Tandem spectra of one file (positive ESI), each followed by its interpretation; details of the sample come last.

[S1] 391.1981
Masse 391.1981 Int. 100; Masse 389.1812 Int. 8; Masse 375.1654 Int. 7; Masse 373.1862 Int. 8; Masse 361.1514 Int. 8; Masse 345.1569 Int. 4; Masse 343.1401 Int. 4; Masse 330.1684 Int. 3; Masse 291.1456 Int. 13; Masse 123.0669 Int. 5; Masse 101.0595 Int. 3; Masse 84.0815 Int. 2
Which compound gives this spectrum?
C19H27N4O5+; most likely C19H26N4O5 as [M+H]+. No structure assigned. Confidence 0.85. RT 4.1 min.
Ranked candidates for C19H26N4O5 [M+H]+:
  COc1cc2c(N(C)C)nc(N3CCC(C(=O)O)CC3)nc2c(OC)c1OC 6%
  COc1cc(Cc2cnc(NCCCCC(=O)O)nc2N)cc(OC)c1OC (in silico) 4%
  COc1cc(Cc2cnc(N)nc2N)cc(OCCCCCC(=O)O)c1OC 3%
  none of these 87%

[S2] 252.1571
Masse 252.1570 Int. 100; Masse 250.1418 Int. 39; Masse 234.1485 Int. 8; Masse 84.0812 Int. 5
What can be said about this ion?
Ion formula probably C12H23NNaO3+. RT 4.7 min.

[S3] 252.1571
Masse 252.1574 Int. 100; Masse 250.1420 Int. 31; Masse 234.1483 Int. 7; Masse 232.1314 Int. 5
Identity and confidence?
Ion formula C12H23NNaO3+; adduct and structure open. RT 4.7 min.

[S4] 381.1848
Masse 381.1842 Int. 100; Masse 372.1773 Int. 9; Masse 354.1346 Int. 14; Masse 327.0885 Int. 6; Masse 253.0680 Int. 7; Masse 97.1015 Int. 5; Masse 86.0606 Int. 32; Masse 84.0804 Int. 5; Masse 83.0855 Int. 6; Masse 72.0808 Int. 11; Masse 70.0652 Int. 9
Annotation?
Fragments with one fitting formula: 97.1015 C7H13+, 86.0606 C4H8NO+, 83.0855 C6H11+, 72.0808 C4H10N+, 70.0652 C4H8N+. Possible markers: 70.0652 (proline immonium). RT 4.0 min.

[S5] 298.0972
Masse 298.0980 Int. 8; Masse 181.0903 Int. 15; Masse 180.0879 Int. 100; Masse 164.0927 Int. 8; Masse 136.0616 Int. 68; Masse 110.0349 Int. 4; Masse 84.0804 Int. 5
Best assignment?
C11H16N5O3S+; most likely C11H15N5O3S as [M+H]+. No structure assigned. Confidence 0.80. RT 1.3 min.
Ranked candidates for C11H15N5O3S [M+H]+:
  5'-methylthioadenosine, CSCC1OC(n2cnc3c(N)ncnc32)C(O)C1O 26%
  none of these 74%

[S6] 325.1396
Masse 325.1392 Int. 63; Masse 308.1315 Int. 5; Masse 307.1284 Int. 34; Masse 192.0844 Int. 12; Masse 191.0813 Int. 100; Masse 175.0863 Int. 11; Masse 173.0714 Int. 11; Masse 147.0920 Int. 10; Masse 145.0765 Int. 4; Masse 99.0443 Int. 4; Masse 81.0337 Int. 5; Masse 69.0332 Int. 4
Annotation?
Likely Quinoxalinedione + 2Methyl +, Cc1cc2[nH]c(=O)c(=O)n(CC(O)C(O)C(O)CO)c2cc1C (C15H20N2O6, [M+H]+). Class: Diazanaphthalenes. Confidence 0.79. RT 3.8 min.
Ranked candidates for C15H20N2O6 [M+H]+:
  Quinoxalinedione + 2Methyl +, Cc1cc2[nH]c(=O)c(=O)n(CC(O)C(O)C(O)CO)c2cc1C 79%
  Cc1cc2[nH]c(=O)c(=O)[nH]c2c(CC(O)C(O)C(O)CO)c1C 5%
  none of these 16%

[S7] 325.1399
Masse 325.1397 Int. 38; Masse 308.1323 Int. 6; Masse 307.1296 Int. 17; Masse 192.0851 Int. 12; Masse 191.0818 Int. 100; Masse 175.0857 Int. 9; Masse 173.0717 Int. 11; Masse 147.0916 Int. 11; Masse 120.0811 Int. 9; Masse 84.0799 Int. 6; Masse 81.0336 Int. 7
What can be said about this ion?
Likely Quinoxalinedione + 2Methyl +, Cc1cc2[nH]c(=O)c(=O)n(CC(O)C(O)C(O)CO)c2cc1C (C15H20N2O6, [M+H]+). Class: Diazanaphthalenes. Confidence 0.78. RT 3.7 min.
Ranked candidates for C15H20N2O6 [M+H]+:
  Quinoxalinedione + 2Methyl +, Cc1cc2[nH]c(=O)c(=O)n(CC(O)C(O)C(O)CO)c2cc1C 78%
  Cc1cc2[nH]c(=O)c(=O)[nH]c2c(CC(O)C(O)C(O)CO)c1C 5%
  none of these 17%

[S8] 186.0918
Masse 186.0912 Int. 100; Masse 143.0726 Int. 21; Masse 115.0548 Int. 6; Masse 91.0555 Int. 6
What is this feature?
C12H12NO+; most likely C12H11NO as [M+H]+. No structure assigned. Confidence 0.83. RT 3.9 min.

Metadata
Species: Burkholderia cenocepacia
Instrument: impact II
Preparation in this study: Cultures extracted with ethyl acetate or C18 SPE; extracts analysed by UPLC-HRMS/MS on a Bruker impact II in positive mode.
Medium: synthetic CF sputum medium (SCFM2)
Strain: K56-2
Genotype: wild type
Method: positive mode, impact II
Project: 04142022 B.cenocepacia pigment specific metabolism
